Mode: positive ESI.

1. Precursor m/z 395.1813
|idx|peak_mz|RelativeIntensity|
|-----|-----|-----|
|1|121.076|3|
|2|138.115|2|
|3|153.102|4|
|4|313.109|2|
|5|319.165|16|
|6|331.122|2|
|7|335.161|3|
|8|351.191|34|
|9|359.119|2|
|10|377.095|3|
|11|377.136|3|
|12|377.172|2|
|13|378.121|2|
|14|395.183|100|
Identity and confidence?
Losses from the precursor: CO2 to 351.191. Formula candidates: C19H27N2O7+ (48% of fragment height). If right, neutral C19H26N2O7, [M+H]+. Assuming C19H27N2O7+: fragment formulas: 351.191 C18H27N2O5+, 335.161 C17H23N2O5+, 319.165 C17H23N2O4+, 153.102 C8H13N2O+, 121.076 C7H9N2+. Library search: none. RT = 2.7 min

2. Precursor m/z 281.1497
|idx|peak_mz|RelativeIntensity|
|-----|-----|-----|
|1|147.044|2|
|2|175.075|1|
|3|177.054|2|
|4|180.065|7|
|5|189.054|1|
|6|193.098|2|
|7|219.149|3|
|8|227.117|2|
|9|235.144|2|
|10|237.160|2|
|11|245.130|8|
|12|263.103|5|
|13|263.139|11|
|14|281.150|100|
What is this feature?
Likely formula C14H20N2O4 ([M+H]+, ion C14H21N2O4+). A better scan would help confirm this. RT = 2.7 min.
Peak assignments: 147.044 C9H7O2+ (loss of C5H14N2O2); 175.075 C11H11O2+ (loss of C3H10N2O2); 177.054 C10H9O3+ (loss of C4H12N2O); 180.065 C9H10NO3+ (loss of C5H11NO); 189.054 C11H9O3+ (loss of C3H12N2O); 193.098 C10H13N2O2+ (loss of C4H8O2); 219.149 C13H19N2O+ (loss of CH2O3); 227.117 C14H15N2O+ (loss of 3 H2O); 235.144 C13H19N2O2+ (loss of CH2O2); 237.160 C13H21N2O2+ (loss of CO2); 263.139 C14H19N2O3+ (loss of H2O); 281.150 C14H21N2O4+ (precursor)

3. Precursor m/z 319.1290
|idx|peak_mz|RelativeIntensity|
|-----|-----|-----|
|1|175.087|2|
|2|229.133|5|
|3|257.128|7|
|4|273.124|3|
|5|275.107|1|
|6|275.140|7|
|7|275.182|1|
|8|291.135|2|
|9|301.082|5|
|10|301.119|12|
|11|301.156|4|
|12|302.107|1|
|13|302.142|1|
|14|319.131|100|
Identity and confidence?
Losses from the precursor: H2O to 301.119, CH2O2 to 273.124. Formula: undetermined. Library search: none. RT = 2.9 min

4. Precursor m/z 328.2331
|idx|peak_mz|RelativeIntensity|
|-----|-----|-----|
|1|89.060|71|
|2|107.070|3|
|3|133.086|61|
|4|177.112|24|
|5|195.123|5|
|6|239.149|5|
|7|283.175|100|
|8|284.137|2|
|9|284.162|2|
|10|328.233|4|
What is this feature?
Tentatively CCOCCOCCOCCOCCOCCOCCO (C14H30O7, [M+NH4]+). Likely class: Organooxygen compounds. RT = 3.0 min.
Candidates for C14H30O7 [M+NH4]+, with the chance of each: CCOCCOCCOCCOCCOCCOCCO (0.63); other (0.37)
Peak assignments: 89.060 C4H9O2+; 133.086 C6H13O3+ (loss of C8H21NO4); 177.112 C8H17O4+ (loss of C6H17NO3); 195.123 C8H19O5+ (loss of C6H15NO2); 239.149 C10H23O6+ (loss of C4H11NO); 283.175 C12H27O7+ (loss of C2H7N); 328.233 C14H34NO7+ (precursor)

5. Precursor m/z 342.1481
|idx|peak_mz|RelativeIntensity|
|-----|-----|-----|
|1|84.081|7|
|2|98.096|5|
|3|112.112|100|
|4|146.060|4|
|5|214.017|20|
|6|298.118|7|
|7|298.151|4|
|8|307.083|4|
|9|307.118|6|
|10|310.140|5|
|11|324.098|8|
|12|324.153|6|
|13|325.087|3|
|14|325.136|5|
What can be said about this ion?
By mass alone: 112.112 C7H14N+, 98.096 C6H12N+, 84.081 C5H10N+. Formula candidates: C15H24N3O4S+ (54% of fragment height). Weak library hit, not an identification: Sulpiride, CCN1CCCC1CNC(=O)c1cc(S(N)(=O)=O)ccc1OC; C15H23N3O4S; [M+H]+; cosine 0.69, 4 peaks. RT = 2.8 min

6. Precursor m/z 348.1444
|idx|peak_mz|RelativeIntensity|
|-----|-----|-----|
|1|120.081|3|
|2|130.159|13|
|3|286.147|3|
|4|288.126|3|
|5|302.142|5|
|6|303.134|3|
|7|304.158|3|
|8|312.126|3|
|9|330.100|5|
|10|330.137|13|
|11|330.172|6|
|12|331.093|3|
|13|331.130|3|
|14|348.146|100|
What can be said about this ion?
By mass alone: 130.159 C8H20N+, 120.081 C8H10N+. Formula: undetermined. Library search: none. RT = 3.2 min

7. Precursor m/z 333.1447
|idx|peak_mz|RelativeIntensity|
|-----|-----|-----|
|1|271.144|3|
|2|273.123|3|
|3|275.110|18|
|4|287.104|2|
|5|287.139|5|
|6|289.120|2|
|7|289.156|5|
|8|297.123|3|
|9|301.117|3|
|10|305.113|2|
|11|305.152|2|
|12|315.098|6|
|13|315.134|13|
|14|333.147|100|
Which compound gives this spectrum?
Losses from the precursor: H2O to 315.134, 2 H2O to 297.123, CO2 to 289.156, CH2O2 to 287.139. Formula: undetermined. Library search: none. RT = 3.1 min

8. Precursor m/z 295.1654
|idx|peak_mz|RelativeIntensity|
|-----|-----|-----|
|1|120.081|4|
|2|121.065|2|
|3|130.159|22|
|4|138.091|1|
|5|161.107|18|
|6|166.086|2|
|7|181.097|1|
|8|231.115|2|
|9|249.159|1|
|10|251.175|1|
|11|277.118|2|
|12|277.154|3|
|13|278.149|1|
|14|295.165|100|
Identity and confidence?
Best ion formula, uncertain: C15H23N2O4+. RT = 3.2 min.
Peak assignments: 120.081 C8H10N+ (loss of C7H13NO4); 121.065 C8H9O+ (loss of C7H14N2O3); 138.091 C8H12NO+ (loss of C7H11NO3); 161.107 C10H13N2+ (loss of C5H10O4); 166.086 C9H12NO2+ (loss of C6H11NO2); 181.097 C9H13N2O2+ (loss of C6H10O2); 249.159 C14H21N2O2+ (loss of CH2O2); 277.154 C15H21N2O3+ (loss of H2O); 295.165 C15H23N2O4+ (precursor)

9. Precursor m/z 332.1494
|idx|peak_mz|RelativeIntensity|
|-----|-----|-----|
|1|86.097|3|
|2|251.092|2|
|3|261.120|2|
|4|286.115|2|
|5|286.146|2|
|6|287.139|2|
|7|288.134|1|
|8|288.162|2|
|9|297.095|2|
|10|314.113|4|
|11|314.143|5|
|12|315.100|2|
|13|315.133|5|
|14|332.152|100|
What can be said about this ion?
By mass alone: 86.097 C5H12N+. Formula: undetermined. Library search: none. RT = 2.9 min

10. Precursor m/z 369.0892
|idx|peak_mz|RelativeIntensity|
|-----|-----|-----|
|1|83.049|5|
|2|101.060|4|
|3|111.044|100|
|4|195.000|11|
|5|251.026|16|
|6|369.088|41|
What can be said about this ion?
Formula candidates: C20H18O5P+ (85% of fragment height). If right, neutral C20H17O5P, [M+H]+. Assuming C20H18O5P+: fragments: 111.044 C6H7O2+, 83.049 C5H7O+. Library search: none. RT = 3.2 min

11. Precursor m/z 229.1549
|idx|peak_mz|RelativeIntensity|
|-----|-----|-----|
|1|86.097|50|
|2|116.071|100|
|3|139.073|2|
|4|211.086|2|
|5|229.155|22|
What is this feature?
Likely formula C11H20N2O3 ([M+H]+, ion C11H21N2O3+). A better scan would help confirm this. RT = 2.6 min.
Candidates for C11H20N2O3 [M+H]+, with the chance of each: Leucylproline, CC(C)CC(N)C(=O)N1CCCC1C(=O)O (0.11); H-Ile-Pro-OH, CCC(C)C(N)C(=O)N1CCCC1C(=O)O (0.10); other (0.79)
Peak assignments: 86.097 C5H12N+ (loss of C6H9NO3); 116.071 C5H10NO2+ (loss of C6H11NO); 229.155 C11H21N2O3+ (precursor)

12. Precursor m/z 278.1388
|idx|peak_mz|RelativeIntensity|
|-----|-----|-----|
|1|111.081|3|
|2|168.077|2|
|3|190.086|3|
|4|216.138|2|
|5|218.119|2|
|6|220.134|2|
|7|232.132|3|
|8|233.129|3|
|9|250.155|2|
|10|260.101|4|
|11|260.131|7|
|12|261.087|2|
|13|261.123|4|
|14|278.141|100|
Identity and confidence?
Losses from the precursor: C2H4O2 to 218.119. By mass alone: 111.081 C7H11O+. Formula: undetermined. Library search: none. RT = 2.8 min

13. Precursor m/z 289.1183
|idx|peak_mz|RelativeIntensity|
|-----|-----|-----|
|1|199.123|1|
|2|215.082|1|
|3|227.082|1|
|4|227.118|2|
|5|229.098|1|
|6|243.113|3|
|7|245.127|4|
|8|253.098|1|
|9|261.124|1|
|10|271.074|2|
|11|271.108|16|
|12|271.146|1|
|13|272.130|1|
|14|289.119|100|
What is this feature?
Likely formula C15H16N2O4 ([M+H]+, ion C15H17N2O4+). RT = 2.9 min.
Candidates for C15H16N2O4 [M+H]+, with the chance of each: Apaziquone, Cn1c(C=CCO)c(CO)c2c1C(=O)C=C(N1CC1)C2=O (0.27); CC1=NC(=Cc2[nH]c(C)c(C(=O)O)c2C)C(C)=C1C(=O)O (0.04); other (0.69)
Peak assignments: 199.123 C13H15N2+ (loss of C2H2O4); 215.082 C12H11N2O2+ (loss of C3H6O2); 227.082 C13H11N2O2+ (loss of C2H6O2); 227.118 C14H15N2O+ (loss of CH2O3); 229.098 C13H13N2O2+ (loss of C2H4O2); 243.113 C14H15N2O2+ (loss of CH2O2); 253.098 C15H13N2O2+ (loss of 2 H2O); 261.124 C14H17N2O3+ (loss of CO); 271.108 C15H15N2O3+ (loss of H2O); 289.119 C15H17N2O4+ (precursor)

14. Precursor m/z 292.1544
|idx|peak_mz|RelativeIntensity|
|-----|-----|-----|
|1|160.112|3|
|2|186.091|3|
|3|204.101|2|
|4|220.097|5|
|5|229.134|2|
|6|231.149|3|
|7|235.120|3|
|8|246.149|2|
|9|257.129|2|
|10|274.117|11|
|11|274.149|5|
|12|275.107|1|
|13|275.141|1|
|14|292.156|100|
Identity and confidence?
Losses from the precursor: CH2O2 to 246.149, C5H8O4 to 160.112. By mass alone: 160.112 C11H14N+. Formula: undetermined. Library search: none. RT = 2.8 min

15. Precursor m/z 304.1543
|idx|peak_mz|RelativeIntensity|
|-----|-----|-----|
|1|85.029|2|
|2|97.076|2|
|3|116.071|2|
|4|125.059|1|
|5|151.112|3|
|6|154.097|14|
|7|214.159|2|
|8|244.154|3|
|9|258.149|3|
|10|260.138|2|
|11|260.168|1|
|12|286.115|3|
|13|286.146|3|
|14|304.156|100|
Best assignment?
Losses from the precursor: CH2O2 to 258.149. By mass alone: 154.097 C7H12N3O+, 151.112 C10H15O+, 125.059 C7H9O2+, 116.071 C5H10NO2+, 97.076 C5H9N2+, 85.029 C4H5O2+. Formula: undetermined. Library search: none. RT = 2.7 min

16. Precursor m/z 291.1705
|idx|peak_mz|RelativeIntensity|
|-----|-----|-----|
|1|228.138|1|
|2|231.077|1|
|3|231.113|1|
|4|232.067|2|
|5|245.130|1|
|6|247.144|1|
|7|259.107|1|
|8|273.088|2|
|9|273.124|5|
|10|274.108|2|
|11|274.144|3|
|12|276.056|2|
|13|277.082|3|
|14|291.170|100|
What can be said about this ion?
Best ion formula, uncertain: C16H23N2O3+. This spectrum alone may not be enough to confirm it. RT = 3.1 min

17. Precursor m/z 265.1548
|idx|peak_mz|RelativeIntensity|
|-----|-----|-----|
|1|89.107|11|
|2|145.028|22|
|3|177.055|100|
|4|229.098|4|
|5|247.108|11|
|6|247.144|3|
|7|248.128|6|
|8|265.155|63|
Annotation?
Likely Feruloylputrescine, COc1cc(C=CC(=O)NCCCCN)ccc1O (C14H20N2O3, [M+H]+). Likely class: Cinnamic acids and derivatives. RT = 2.8 min.
Candidates for C14H20N2O3 [M+H]+, with the chance of each: Feruloylputrescine, COc1cc(C=CC(=O)NCCCCN)ccc1O (0.75); COc1ccc(C=CC(=O)NCCCCN)cc1O (0.03); other (0.22)
Peak assignments: 89.107 C4H13N2+ (piece *NCCCCN); 145.028 C9H5O2+ (loss of C5H16N2O); 177.055 C10H9O3+ feruloyl acylium; 248.128 C14H18NO3+ (loss of NH3); 265.155 C14H21N2O3+ (precursor)

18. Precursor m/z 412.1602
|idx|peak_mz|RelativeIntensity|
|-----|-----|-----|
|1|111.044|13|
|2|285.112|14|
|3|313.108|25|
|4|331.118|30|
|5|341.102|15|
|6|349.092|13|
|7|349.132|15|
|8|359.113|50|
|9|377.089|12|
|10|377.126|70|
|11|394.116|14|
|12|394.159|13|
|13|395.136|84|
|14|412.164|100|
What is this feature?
By mass alone: 111.044 C6H7O2+. Formula: undetermined. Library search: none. RT = 2.7 min

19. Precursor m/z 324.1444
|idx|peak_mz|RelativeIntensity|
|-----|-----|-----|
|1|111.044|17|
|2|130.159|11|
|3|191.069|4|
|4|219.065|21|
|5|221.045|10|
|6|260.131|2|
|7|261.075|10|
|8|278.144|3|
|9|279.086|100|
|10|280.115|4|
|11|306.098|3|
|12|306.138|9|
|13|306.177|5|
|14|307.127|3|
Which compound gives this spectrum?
Best ion formula, uncertain: C16H22NO6+. RT = 3.2 min.
Peak assignments: 111.044 C6H7O2+; 219.065 C12H11O4+ (loss of C4H11NO2); 221.045 C11H9O5+ (loss of C5H13NO); 261.075 C14H13O5+ (loss of C2H9NO); 279.086 C14H15O6+ (loss of C2H7N)

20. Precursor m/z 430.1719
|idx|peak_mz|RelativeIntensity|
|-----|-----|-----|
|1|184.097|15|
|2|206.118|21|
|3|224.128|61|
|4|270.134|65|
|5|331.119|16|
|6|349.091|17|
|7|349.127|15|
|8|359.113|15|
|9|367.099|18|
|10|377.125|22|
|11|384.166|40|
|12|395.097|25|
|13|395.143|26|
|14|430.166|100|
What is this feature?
Losses from the precursor: CH2O2 to 384.166. Formula candidates: C19H28NO10+ (54% of fragment height). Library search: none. RT = 2.6 min

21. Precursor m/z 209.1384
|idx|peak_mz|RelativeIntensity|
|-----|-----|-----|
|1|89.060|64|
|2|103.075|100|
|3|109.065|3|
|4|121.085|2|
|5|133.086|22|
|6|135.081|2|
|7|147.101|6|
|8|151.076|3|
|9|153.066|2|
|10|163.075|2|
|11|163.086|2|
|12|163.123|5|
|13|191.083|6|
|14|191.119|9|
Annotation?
Likely COCCOCCOCCOCCO (C9H20O5, [M+H]+). RT = 2.8 min.
Candidates for C9H20O5 [M+H]+, with the chance of each: COCCOCCOCCOCCO (0.81); other (0.19)
Peak assignments: 89.060 C4H9O2+ (loss of C5H12O3); 103.075 C5H11O2+ (piece *CCOCCOC); 133.086 C6H13O3+ (loss of C3H8O2); 147.101 C7H15O3+ (piece *CCOCCOCCOC)

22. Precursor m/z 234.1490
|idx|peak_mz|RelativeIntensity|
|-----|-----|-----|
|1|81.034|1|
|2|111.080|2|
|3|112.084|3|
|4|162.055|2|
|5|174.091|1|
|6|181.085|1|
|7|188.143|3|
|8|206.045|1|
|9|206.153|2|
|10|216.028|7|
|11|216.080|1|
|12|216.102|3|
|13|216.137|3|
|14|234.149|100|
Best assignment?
Ion formula C14H20NO2+; adduct and structure open. RT = 2.8 min

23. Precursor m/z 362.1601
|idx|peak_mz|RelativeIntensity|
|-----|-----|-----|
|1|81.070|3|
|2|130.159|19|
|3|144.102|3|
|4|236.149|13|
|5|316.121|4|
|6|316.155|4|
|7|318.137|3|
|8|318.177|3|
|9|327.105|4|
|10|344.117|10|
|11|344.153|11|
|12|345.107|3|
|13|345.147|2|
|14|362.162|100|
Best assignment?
Losses from the precursor: CH2O2 to 316.155. By mass alone: 144.102 C7H14NO2+, 130.159 C8H20N+, 81.070 C6H9+. Formula: undetermined. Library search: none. RT = 3.2 min

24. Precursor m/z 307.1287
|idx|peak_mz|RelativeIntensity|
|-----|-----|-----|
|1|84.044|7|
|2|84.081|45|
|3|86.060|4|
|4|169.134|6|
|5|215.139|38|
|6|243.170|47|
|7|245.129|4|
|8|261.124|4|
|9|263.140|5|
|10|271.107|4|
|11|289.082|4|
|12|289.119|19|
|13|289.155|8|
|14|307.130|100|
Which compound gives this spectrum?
Best ion formula, uncertain: C15H19N2O5+. RT = 2.7 min

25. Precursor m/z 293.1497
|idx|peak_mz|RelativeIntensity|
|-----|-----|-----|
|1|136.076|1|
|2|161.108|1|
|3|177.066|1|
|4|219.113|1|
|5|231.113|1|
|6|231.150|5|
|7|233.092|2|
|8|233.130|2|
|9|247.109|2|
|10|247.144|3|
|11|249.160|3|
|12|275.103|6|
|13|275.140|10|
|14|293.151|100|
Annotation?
Losses from the precursor: H2O to 275.140, CO2 to 249.160, CH2O2 to 247.144, C2H4O2 to 233.130. By mass alone: 161.108 C10H13N2+, 136.076 C8H10NO+. Formula: undetermined. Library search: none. RT = 3.0 min

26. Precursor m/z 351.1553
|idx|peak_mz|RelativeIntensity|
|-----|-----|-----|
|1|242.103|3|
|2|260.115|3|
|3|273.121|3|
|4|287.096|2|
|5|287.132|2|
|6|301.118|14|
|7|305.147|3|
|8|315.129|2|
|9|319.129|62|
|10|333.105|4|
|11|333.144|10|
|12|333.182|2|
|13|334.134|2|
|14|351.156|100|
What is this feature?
Likely formula C17H22N2O6 ([M+H]+, ion C17H23N2O6+). RT = 3.1 min.
Peak assignments: 242.103 C11H16NO5+ (loss of C6H7NO); 301.118 C16H17N2O4+ (loss of CH6O2); 319.129 C16H19N2O5+ (loss of CH4O); 333.144 C17H21N2O5+ (loss of H2O); 351.156 C17H23N2O6+ (precursor)

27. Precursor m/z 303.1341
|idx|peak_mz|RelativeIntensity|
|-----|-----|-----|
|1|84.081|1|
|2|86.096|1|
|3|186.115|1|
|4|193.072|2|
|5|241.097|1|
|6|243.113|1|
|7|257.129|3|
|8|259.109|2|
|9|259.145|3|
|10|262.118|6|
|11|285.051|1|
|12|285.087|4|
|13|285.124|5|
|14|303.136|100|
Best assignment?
Ion formula C16H19N2O4+; adduct and structure open. RT = 2.9 min

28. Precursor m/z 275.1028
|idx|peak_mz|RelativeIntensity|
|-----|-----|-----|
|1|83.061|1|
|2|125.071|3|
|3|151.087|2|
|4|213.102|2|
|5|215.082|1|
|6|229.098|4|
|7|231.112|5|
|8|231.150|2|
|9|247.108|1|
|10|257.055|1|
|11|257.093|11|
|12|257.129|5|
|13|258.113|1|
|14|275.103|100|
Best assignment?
Likely formula C14H14N2O4 ([M+H]+, ion C14H15N2O4+). RT = 2.7 min.
Peak assignments: 83.061 C4H7N2+ (loss of C10H8O4); 125.071 C6H9N2O+ (loss of C8H6O3); 151.087 C8H11N2O+ (loss of C6H4O3); 213.102 C13H13N2O+ (loss of CH2O3); 215.082 C12H11N2O2+ (loss of C2H4O2); 229.098 C13H13N2O2+ (loss of CH2O2); 231.112 C13H15N2O2+ (loss of CO2); 247.108 C13H15N2O3+ (loss of CO); 257.093 C14H13N2O3+ (loss of H2O); 275.103 C14H15N2O4+ (precursor)

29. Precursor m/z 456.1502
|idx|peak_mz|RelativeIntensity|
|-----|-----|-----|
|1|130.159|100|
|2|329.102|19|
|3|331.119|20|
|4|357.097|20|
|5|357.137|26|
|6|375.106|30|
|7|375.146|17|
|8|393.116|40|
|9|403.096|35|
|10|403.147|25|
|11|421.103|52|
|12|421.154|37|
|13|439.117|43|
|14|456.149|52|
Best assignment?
Best ion formula, uncertain: C20H26NO11+. RT = 3.2 min.
Peak assignments: 329.102 C18H17O6+ (loss of C2H9NO5); 357.097 C19H17O7+ (loss of CH9NO4); 375.106 C19H19O8+ (loss of CH7NO3); 403.147 C17H25NO10+•; 456.149 C20H26NO11+ (precursor)

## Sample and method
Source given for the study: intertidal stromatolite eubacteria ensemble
Acquired on: Q Exactive
Setting: stromatolite barrage pool
Site: S4
Method: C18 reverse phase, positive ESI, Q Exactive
Material: pool water (dissolved organic matter)
Extract: methanol (100%)
Data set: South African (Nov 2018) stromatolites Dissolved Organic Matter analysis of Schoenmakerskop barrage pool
